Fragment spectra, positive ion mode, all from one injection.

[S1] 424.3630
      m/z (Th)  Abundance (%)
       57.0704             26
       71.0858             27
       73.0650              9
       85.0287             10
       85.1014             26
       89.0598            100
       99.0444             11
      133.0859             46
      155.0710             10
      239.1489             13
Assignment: Tentatively Laureth-5, CCCCCCCCCCCCOCCOCCOCCOCCOCCO or a related isomer (C22H46O6, [M+NH4]+). Confidence 0.67. RT = 6.5 min.
Candidates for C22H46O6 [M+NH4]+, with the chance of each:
  Laureth-5, CCCCCCCCCCCCOCCOCCOCCOCCOCCO: 67%
  CCCCCC(C)CCCCCOCCOCCOCCOCCOCCO: 7%
  CCCCCCCCC(C)CCOCCOCCOCCOCCOCCO: 6%
  CCCCCCC(C)CCCCOCCOCCOCCOCCOCCO: 3%
  something else: 17%
Peaks:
  57.0704 C4H9+
  71.0858 C5H11+
  73.0650 C4H9O+
  85.0287 C4H5O2+
  85.1014 C6H13+
  99.0444 C5H7O2+
  155.0710 C8H11O3+
  239.1489 C10H23O6+

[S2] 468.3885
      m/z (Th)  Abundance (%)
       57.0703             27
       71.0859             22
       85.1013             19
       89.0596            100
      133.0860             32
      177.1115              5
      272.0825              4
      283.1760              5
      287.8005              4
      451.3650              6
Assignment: Tentatively Hexaethylene glycol monododecyl ether, CCCCCCCCCCCCOCCOCCOCCOCCOCCOCCO or a related isomer (C24H50O7, [M+NH4]+). Likely class: Organooxygen compounds. Confidence 0.55. RT = 6.5 min.
Candidates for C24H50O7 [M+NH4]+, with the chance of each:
  Hexaethylene glycol monododecyl ether, CCCCCCCCCCCCOCCOCCOCCOCCOCCOCCO: 55%
  something else: 45%
Peaks:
  57.0703 C4H9+
  71.0859 C5H11+
  85.1013 C6H13+
  283.1760 C12H27O7+

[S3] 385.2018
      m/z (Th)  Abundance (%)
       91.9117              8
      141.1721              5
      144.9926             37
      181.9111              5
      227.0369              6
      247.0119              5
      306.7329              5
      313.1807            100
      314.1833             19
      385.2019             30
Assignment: Best ion formula, uncertain: C18H34NaO5S+. Another ion of the same compound would help confirm this. Confidence 0.78. RT = 6.6 min.
Peaks:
  144.9926 C3H6NaO3S+
  313.1807 C15H30NaO3S+ (C3H4O2 lost)
  385.2019 C18H34NaO5S+ (precursor)

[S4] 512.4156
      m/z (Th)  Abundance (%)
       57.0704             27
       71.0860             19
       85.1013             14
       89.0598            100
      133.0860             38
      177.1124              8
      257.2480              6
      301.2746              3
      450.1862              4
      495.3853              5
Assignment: Tentatively Dodecylheptaglycol, CCCCCCCCCCCCOCCOCCOCCOCCOCCOCCOCCO or a related isomer (C26H54O8, [M+NH4]+). Likely class: Organooxygen compounds. Confidence 0.52. RT = 6.6 min.
Candidates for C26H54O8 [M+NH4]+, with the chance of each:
  Dodecylheptaglycol, CCCCCCCCCCCCOCCOCCOCCOCCOCCOCCOCCO: 52%
  something else: 48%
Peaks:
  57.0704 C4H9+
  71.0860 C5H11+
  85.1013 C6H13+
  89.0598 C4H9O2+
  133.0860 C6H13O3+
  177.1124 C8H17O4+
  257.2480 C16H33O2+

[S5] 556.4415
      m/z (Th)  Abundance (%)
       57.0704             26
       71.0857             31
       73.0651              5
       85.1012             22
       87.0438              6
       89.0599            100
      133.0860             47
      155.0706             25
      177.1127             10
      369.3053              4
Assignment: Likely Octaethylene glycol monododecyl ether, CCCCCCCCCCCCOCCOCCOCCOCCOCCOCCOCCOCCO or a close isomer (C28H58O9, [M+NH4]+). Likely class: Organooxygen compounds. Confidence 0.73. RT = 6.6 min.
Candidates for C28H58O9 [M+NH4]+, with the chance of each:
  Octaethylene glycol monododecyl ether, CCCCCCCCCCCCOCCOCCOCCOCCOCCOCCOCCOCCO: 73%
  something else: 27%
Peaks:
  57.0704 C4H9+
  71.0857 C5H11+
  73.0651 C4H9O+
  85.1012 C6H13+
  87.0438 C4H7O2+
  89.0599 C4H9O2+
  133.0860 C6H13O3+
  155.0706 C8H11O3+
  177.1127 C8H17O4+

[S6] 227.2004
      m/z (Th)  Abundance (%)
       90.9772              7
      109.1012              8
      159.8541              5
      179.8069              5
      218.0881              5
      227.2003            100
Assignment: Best ion formula, uncertain: C14H27O2+. RT = 6.8 min

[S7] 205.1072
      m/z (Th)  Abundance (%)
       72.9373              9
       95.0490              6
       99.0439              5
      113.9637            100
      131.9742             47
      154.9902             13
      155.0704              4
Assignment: Best ion formula, uncertain: C9H17O5+. Another ion of the same compound would help confirm this. Much of the strong signal is not assigned to this ion. RT = 6.9 min

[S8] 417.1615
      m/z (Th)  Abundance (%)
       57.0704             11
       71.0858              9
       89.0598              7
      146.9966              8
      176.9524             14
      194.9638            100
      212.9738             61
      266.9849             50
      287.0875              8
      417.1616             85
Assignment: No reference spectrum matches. No formula scored well. Fragments with one fitting formula: 89.0598 C4H9O2+, 71.0858 C5H11+, 57.0704 C4H9+. RT = 7.0 min

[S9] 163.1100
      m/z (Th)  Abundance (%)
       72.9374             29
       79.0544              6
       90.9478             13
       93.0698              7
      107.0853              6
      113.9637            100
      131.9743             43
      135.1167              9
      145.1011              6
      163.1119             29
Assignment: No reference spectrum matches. No formula scored well. Fragments with one fitting formula: 145.1011 C11H13+, 135.1167 C10H15+, 107.0853 C8H11+, 93.0698 C7H9+, 79.0544 C6H7+. RT = 7.0 min

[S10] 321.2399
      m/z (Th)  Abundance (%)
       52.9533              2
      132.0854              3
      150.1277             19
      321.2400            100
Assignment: The ion is C18H34NaO3+. Another ion of the same compound would help confirm this. RT = 7.1 min

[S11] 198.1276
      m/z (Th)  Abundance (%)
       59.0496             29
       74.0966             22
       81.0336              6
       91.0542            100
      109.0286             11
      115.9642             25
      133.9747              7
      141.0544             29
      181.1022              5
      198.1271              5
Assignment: The ion is C14H16N+. RT = 7.6 min

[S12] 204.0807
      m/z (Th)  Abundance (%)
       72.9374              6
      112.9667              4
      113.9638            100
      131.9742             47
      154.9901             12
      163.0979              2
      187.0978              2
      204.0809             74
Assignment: The ion is C15H10N+. May be an in-source fragment. Much of the strong signal is not assigned to this ion. RT = 7.9 min

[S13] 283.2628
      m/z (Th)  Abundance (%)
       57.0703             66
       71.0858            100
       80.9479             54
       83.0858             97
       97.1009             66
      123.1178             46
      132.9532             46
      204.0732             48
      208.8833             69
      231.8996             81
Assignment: Best ion formula, uncertain: C18H35O2+. Confidence 0.87. RT = 8.4 min.
Candidates, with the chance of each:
  6-tridecyloxan-2-one, CCCCCCCCCCCCCC1CCCC(=O)O1 as [M+H]+: 7%
  2-hydroxyoctadecanoate, CCCCCCCCCCCCCCCCC(O)C(=O)O as [M+H-H2O]+: 5%
  5E-Hexadecenyl acetate, CCCCCCCCCCC=CCCCCOC(C)=O as [M+H]+: 3%
  something else: 85%
Peaks:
  57.0703 C4H9+
  71.0858 C5H11+
  83.0858 C6H11+
  97.1009 C7H13+
  123.1178 C9H15+

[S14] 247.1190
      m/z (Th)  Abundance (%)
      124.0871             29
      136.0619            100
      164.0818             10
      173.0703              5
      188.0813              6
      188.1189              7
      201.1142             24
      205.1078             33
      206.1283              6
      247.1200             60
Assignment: The ion is C12H15N4O2+. A better scan would help confirm this. RT = 11.8 min

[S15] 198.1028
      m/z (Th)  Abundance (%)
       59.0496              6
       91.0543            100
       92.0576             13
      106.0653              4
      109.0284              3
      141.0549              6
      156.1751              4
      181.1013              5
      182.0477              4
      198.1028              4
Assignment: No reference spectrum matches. No formula scored well. Fragments with one fitting formula: 91.0543 C7H7+, 59.0496 C3H7O+. RT = 11.8 min

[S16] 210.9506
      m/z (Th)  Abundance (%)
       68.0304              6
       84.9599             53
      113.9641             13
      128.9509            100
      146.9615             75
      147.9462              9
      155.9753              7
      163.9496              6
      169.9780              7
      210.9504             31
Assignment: Reads as inorganic or metal-containing ion. Confidence 0.80. RT = 12.1 min

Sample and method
Sample origin: Homo sapiens
Instrument: Q Exactive
Study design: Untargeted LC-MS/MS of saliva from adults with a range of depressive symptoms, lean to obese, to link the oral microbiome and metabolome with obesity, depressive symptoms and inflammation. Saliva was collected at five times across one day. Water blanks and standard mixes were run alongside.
Time: waking
Extract: 80% methanol
Material: saliva
Project: SEED - Saliva Dataset
Keywords: saliva, human, SEED
